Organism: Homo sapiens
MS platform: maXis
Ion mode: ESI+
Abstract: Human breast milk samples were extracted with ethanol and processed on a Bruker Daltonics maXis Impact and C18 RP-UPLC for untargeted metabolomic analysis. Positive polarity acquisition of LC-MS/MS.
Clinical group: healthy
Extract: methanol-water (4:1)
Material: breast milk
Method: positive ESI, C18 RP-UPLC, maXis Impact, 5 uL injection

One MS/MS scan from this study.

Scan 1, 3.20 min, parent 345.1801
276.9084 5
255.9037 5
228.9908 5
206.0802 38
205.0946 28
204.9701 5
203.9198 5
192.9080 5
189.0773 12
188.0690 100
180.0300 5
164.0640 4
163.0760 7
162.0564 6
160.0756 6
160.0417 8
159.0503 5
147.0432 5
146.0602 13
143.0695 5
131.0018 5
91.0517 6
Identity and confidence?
Tentative composition C19H25N2O4+. A better scan would help confirm this.
